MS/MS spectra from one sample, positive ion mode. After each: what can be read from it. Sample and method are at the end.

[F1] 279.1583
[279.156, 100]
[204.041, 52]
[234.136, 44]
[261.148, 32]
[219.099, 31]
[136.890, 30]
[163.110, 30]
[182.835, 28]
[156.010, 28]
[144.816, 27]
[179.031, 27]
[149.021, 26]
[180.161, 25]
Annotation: C16H23O4+; most likely C16H22O4 as [M+H]+. No structure assigned. Retention time: 8.2 min.

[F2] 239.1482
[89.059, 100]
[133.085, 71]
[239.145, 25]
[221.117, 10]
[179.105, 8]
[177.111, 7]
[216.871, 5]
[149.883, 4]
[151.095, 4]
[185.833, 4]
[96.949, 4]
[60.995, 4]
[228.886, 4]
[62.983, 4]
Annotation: [M+H]+ of C10H22O6; best candidate, uncertain: pentaethylene glycol, OCCOCCOCCOCCOCCO. Retention time: 8.3 min.
Annotated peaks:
- 89.059: C4H9O2+
- 133.085: C6H13O3+
- 151.095: C6H15O4+ (C4H8O2 lost)
- 177.111: C8H17O4+ (C2H6O2 lost)
- 239.145: C10H23O6+ precursor
Structure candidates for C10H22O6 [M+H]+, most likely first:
- pentaethylene glycol, OCCOCCOCCOCCOCCO (0.60)
- other (0.40)

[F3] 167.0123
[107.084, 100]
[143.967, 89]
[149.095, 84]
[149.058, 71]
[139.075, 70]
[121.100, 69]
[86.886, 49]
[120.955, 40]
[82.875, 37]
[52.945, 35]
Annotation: Likely inorganic or metal-containing ion. This scan alone may not settle the call. Retention time: 8.3 min.

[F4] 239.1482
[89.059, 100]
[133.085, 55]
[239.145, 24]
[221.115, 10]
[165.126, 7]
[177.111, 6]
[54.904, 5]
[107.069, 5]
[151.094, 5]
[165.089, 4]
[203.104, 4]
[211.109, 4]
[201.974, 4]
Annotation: [M+H]+ of C10H22O6; best candidate, uncertain: pentaethylene glycol, OCCOCCOCCOCCOCCO. Retention time: 8.4 min.
Annotated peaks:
- 89.059: C4H9O2+
- 107.069: C4H11O3+
- 133.085: C6H13O3+
- 177.111: C8H17O4+ (C2H6O2 lost)
- 239.145: C10H23O6+ precursor
Structure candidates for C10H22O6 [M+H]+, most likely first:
- pentaethylene glycol, OCCOCCOCCOCCOCCO (0.60)
- other (0.40)

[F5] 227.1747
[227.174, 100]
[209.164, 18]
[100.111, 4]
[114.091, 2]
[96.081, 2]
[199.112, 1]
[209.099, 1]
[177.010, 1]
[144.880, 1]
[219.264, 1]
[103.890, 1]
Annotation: C12H23N2O2+; most likely C12H22N2O2 as [M+H]+. No structure assigned. Retention time: 8.7 min.
Annotated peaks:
- 96.081: C6H10N+
- 100.111: C6H14N+
- 114.091: C6H12NO+
- 209.164: C12H21N2O+ (H2O lost)
- 227.174: C12H23N2O2+ precursor
Structure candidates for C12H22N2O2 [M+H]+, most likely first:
- 1,8-diazacyclotetradeca-7,14-diene-7,14-diol, OC1=NCCCCCC(O)=NCCCCC1 (0.11)
- 1,8-diazacyclotetradecane-2,7-dione, O=C1CCCCC(=O)NCCCCCCN1 (0.05)
- other (0.84)

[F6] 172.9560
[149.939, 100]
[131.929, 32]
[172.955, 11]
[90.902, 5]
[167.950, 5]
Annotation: Likely inorganic or metal-containing ion. Retention time: 8.7 min.

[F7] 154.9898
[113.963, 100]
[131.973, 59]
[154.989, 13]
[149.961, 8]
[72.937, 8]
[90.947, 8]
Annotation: Likely inorganic or metal-containing ion. Retention time: 8.8 min.

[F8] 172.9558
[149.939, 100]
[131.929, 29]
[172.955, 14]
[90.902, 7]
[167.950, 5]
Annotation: Likely inorganic or metal-containing ion. Retention time: 8.9 min.

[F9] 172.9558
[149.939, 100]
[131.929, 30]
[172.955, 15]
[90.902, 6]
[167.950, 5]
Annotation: Likely inorganic or metal-containing ion. Retention time: 9.0 min.

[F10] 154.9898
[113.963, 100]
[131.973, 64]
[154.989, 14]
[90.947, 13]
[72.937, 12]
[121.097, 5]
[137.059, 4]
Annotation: Likely inorganic or metal-containing ion. Retention time: 9.0 min.

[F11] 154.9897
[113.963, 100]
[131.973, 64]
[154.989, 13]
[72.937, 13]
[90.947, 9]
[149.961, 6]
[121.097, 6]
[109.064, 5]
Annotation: Likely inorganic or metal-containing ion. Retention time: 9.0 min.

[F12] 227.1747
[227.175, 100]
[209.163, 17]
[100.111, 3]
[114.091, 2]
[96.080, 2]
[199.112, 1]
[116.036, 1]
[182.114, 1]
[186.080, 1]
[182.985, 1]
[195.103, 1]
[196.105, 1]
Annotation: C12H23N2O2+; most likely C12H22N2O2 as [M+H]+. No structure assigned. Retention time: 9.0 min.
Annotated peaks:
- 96.080: C6H10N+
- 100.111: C6H14N+
- 114.091: C6H12NO+
- 209.163: C12H21N2O+ (H2O lost)
- 227.175: C12H23N2O2+ precursor
Structure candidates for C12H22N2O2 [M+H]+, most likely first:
- 1,8-diazacyclotetradeca-7,14-diene-7,14-diol, OC1=NCCCCCC(O)=NCCCCC1 (0.11)
- 1,8-diazacyclotetradecane-2,7-dione, O=C1CCCCC(=O)NCCCCCCN1 (0.05)
- other (0.84)

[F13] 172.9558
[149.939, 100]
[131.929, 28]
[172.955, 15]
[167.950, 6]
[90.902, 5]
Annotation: Likely inorganic or metal-containing ion. Retention time: 9.1 min.

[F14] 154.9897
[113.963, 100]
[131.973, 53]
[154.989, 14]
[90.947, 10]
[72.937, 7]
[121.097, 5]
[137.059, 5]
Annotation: Likely inorganic or metal-containing ion. Retention time: 9.4 min.

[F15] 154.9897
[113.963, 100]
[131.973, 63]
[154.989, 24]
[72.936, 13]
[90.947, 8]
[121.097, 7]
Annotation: Likely inorganic or metal-containing ion. Retention time: 9.4 min.

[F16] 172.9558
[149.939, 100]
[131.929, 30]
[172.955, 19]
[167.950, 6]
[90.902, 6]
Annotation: Likely inorganic or metal-containing ion. Retention time: 9.4 min.

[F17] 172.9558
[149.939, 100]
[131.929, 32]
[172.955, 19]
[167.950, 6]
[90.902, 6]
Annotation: Likely inorganic or metal-containing ion. Retention time: 9.4 min.

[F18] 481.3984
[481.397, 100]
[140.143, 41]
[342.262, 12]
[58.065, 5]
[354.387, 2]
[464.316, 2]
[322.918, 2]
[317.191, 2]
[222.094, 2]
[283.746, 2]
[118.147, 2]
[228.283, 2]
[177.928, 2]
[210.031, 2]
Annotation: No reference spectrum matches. Formula candidates: C28H53N2O4+ 0.37. By mass alone: 140.143 C9H18N+, 58.065 C3H8N+. Retention time: 9.5 min.

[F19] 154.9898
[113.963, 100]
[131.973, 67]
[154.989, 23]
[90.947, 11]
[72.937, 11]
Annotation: Likely inorganic or metal-containing ion. Retention time: 9.6 min.

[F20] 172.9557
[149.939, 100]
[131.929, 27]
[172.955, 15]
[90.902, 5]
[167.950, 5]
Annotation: Likely inorganic or metal-containing ion. Retention time: 9.7 min.

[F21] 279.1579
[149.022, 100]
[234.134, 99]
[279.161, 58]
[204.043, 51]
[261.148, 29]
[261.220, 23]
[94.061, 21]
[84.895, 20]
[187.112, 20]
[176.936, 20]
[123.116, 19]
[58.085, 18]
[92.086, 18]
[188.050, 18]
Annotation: C16H23O4+; most likely C16H22O4 as [M+H]+. No structure assigned. Retention time: 9.7 min.

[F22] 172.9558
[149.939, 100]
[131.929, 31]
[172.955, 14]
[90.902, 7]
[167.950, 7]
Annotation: Likely inorganic or metal-containing ion. Retention time: 9.9 min.

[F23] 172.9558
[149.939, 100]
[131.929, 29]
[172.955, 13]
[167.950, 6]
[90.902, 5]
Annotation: Likely inorganic or metal-containing ion. Retention time: 9.9 min.

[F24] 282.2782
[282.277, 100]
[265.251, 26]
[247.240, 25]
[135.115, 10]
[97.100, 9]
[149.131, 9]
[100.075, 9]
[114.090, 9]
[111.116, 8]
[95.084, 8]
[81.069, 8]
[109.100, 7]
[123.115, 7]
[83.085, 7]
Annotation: Tentatively the lipid FA 18:1 amide (C18H35NO, [M+H]+). Retention time: 10.6 min.
Annotated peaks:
- 81.069: C6H9+
- 83.085: C6H11+
- 95.084: C7H11+
- 97.100: C7H13+
- 100.075: C5H10NO+
- 109.100: C8H13+
- 111.116: C8H15+
- 114.090: C6H12NO+
- 123.115: C9H15+
- 135.115: C10H15+
- 149.131: C11H17+
- 247.240: C18H31+ (H2O + NH3 lost)
- 265.251: C18H33O+ (NH3 lost)
- 282.277: C18H36NO+ precursor

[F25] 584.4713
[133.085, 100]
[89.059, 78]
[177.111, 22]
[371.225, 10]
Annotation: [M+NH4]+ of C30H62O9; a weak lead is CCCCCCCCCCCCCCOCCOCCOCCOCCOCCOCCOCCOCCO or something close to it. Retention time: 10.6 min.
Annotated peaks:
- 89.059: C4H9O2+
- 133.085: C6H13O3+
- 177.111: C8H17O4+
- 371.225: C16H35O9+
Structure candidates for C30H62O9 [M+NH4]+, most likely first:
- CCCCCCCCCCCCCCOCCOCCOCCOCCOCCOCCOCCOCCO (0.60)
- other (0.40)

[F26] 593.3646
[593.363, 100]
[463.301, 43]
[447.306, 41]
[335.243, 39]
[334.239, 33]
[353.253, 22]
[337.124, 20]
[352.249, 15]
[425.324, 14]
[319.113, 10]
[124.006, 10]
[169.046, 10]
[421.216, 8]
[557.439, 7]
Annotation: Ion formula probably C31H54NaO9+. This scan alone may not settle the call. Retention time: 10.8 min.
Annotated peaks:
- 169.046: C6H10NaO4+
- 319.113: C15H20NaO6+
- 335.243: C17H35O6+
- 337.124: C15H22NaO7+
- 353.253: C17H37O7+
- 421.216: C21H34NaO7+
- 447.306: C25H44NaO5+
- 593.363: C31H54NaO9+ precursor

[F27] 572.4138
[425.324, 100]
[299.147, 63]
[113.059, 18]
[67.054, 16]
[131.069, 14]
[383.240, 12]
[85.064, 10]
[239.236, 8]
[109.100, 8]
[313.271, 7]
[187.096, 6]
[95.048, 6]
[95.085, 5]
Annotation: Ion formula probably C31H58NO8+. Retention time: 11.1 min.
Annotated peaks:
- 67.054: C5H7+
- 85.064: C5H9O+
- 95.048: C6H7O+
- 95.085: C7H11+
- 109.100: C8H13+
- 113.059: C6H9O2+
- 131.069: C6H11O3+
- 187.096: C9H15O4+
- 239.236: C16H31O+
- 299.147: C15H23O6+
- 313.271: C19H37O3+
- 383.240: C21H35O6+
- 425.324: C25H45O5+

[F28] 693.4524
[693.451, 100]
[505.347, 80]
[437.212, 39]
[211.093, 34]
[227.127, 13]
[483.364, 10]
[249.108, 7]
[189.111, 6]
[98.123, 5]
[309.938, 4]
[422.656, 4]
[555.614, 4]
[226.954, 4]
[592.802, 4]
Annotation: Ion formula probably C37H66NaO10+. Retention time: 11.1 min.
Annotated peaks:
- 189.111: C9H17O4+
- 211.093: C9H16NaO4+
- 227.127: C12H19O4+
- 249.108: C12H18NaO4+
- 437.212: C21H34NaO8+
- 693.451: C37H66NaO10+ precursor

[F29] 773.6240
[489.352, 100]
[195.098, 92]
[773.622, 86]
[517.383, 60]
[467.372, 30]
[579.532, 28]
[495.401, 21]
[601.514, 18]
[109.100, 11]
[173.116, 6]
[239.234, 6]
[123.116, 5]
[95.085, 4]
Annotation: C46H86NaO7+; most likely C46H86O7 as [M+Na]+. No structure assigned. Retention time: 11.3 min.
Annotated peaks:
- 95.085: C7H11+
- 109.100: C8H13+
- 123.116: C9H15+
- 173.116: C9H17O3+
- 195.098: C9H16NaO3+
- 239.234: C16H31O+
- 467.372: C28H51O5+
- 489.352: C28H50NaO5+
- 517.383: C30H54NaO5+
- 773.622: C46H86NaO7+ precursor

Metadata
Acquired on: LTQ Orbitrap Elite
Study design: Coastal water and aerosol samples were collected near a sewage-polluted river mouth and at a reference site to test whether coastal water pollution transfers to air in sea spray aerosol. Non-targeted LC-MS/MS was used to find chemical links between polluted water and aerosol.
Run type: blank
Title: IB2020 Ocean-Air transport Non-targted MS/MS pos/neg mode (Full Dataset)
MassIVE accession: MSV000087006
